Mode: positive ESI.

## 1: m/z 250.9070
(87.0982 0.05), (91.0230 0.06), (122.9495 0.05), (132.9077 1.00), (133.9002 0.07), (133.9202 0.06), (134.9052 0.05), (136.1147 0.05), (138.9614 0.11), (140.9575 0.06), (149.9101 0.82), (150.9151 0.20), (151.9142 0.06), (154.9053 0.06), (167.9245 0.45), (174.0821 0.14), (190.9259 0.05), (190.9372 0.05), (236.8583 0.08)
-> Reads as inorganic or metal-containing ion. RT 0.5 min.

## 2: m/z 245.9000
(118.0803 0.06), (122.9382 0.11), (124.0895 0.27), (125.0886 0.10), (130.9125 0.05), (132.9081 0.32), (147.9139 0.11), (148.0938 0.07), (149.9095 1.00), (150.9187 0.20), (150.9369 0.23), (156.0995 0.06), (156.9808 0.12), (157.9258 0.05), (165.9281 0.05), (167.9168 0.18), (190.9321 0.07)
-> Reads as inorganic or metal-containing ion. RT 0.3 min.

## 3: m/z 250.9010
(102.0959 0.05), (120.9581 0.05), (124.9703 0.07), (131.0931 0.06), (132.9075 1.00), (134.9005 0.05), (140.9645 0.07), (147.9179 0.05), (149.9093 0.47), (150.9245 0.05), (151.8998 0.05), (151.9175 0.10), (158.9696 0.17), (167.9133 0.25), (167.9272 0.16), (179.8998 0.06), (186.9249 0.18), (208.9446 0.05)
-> Reads as inorganic or metal-containing ion. RT 0.4 min.

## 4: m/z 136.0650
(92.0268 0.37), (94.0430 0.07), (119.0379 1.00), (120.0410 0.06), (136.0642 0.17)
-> Neutral losses: NH3 to 119.0379. Tentative formulas, best first: C4H11ClN3+ 0.34. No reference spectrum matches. RT 0.8 min.

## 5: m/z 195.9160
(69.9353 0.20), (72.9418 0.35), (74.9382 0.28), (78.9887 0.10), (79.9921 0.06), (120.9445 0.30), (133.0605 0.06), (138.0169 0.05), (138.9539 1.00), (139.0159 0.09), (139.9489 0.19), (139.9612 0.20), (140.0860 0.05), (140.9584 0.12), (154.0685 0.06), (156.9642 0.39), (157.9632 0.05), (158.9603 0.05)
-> Reads as inorganic or metal-containing ion. This scan alone may not settle the call. RT 0.3 min.

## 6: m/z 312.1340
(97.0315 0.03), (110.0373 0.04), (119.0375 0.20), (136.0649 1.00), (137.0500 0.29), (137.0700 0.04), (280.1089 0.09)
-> Tentative formulas, best first: C10H23N3O6P+ 0.08. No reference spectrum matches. RT 0.8 min.

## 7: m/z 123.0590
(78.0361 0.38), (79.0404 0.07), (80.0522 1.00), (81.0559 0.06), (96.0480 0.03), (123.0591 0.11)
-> Neutral losses: HNCO to 80.0522, CH3NO to 78.0361. Formula: undetermined. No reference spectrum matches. RT 0.8 min.

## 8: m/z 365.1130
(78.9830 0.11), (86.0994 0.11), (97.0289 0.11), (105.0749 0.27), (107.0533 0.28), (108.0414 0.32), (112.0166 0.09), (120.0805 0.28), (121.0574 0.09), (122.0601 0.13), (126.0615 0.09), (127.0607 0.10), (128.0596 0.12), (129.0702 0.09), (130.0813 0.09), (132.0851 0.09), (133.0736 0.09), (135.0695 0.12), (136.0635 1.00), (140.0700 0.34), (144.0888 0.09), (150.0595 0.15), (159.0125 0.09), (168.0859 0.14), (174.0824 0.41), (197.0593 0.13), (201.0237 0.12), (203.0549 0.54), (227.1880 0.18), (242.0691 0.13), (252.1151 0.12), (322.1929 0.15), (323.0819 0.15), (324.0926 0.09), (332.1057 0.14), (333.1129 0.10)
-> Low-mass fragments fit 129.0702 C10H9+, 97.0289 C5H5O2+. Formula: undetermined. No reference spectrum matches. RT 0.7 min.

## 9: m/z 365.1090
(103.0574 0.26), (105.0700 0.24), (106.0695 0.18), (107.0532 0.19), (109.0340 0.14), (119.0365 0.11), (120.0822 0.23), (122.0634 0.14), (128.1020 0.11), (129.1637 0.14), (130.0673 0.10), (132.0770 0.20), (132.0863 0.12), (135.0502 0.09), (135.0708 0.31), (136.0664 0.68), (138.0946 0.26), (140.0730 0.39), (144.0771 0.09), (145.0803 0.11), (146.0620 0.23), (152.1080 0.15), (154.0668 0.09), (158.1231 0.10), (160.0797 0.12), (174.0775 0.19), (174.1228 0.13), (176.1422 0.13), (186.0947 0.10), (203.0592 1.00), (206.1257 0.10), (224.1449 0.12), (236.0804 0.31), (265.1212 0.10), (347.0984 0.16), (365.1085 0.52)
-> Neutral losses: H2O to 347.0984. Low-mass fragments fit 154.0668 C11H8N+, 152.1080 C9H14NO+, 144.0771 C5H10N3O2+, 120.0822 C8H10N+, 105.0700 C8H9+. Possible markers: 120.0822 (phenylalanine immonium). Formula: undetermined. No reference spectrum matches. RT 0.7 min.

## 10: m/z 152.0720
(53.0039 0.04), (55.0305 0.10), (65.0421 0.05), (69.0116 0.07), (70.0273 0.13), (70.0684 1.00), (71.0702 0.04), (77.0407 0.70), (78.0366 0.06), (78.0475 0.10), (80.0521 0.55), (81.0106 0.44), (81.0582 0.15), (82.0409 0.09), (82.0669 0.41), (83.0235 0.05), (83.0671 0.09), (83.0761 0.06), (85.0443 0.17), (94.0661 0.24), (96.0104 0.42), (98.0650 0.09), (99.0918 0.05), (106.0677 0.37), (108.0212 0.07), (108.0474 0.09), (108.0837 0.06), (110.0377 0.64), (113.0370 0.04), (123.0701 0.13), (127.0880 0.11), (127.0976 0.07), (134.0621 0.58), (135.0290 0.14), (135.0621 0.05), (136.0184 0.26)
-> Ion formula probably C8H10NO2+. Some main peaks are unassigned, so the spectrum may be mixed. RT 0.8 min.

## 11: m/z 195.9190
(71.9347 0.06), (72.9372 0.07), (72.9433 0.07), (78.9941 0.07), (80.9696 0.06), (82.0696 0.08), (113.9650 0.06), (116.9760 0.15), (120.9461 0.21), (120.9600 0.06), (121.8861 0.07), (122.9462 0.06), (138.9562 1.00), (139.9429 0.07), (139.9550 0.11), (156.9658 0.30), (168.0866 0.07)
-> Reads as inorganic or metal-containing ion. RT 0.2 min.

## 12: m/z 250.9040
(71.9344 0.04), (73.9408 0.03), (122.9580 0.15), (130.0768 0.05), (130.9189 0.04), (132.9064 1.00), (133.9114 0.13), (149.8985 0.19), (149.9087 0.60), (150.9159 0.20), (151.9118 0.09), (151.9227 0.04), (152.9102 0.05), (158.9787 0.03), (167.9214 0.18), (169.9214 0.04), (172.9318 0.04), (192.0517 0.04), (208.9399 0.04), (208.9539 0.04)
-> Reads as inorganic or metal-containing ion. RT 0.2 min.

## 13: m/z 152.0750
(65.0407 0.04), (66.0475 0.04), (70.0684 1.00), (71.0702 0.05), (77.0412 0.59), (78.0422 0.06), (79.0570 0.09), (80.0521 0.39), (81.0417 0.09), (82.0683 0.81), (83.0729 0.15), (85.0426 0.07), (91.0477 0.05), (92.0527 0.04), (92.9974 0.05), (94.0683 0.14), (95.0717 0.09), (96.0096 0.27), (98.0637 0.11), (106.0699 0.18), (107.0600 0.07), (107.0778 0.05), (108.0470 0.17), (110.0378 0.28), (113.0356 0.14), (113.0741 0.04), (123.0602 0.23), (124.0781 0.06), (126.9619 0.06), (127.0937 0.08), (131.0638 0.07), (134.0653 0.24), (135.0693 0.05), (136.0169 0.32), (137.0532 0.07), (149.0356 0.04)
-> Neutral losses: H2O to 134.0653, CH2O2 to 106.0699, C2H5NO2 to 77.0412. Formula: undetermined. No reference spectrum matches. RT 0.9 min.

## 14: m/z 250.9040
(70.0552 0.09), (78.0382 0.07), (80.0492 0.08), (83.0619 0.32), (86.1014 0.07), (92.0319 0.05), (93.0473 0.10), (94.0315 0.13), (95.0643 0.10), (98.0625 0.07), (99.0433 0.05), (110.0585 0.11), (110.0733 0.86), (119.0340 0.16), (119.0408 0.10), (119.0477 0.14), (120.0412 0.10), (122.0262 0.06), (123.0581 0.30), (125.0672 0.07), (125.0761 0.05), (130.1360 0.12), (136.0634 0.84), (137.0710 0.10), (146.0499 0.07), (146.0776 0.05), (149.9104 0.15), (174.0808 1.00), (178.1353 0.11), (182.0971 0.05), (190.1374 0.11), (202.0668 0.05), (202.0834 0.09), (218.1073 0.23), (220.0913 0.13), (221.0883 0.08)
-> Reads as inorganic or metal-containing ion. This scan alone may not settle the call. RT 0.6 min.

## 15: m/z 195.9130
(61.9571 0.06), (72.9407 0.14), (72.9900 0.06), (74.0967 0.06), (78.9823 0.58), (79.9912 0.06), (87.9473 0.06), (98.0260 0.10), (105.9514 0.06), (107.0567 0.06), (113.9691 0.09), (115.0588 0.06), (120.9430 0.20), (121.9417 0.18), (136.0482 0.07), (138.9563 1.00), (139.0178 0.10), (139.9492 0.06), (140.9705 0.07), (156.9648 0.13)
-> Reads as inorganic or metal-containing ion. RT 0.0 min.

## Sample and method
Mass spectrometer: Xevo G2 Q-Tof
Preparation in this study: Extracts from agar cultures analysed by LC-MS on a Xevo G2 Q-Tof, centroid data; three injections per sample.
Run details: medium: PDA; run type: medium control
Data set: Cocultivos B. velezensis contra patogenos B. glumae, G. graminis y R. solani
Tags: coculture
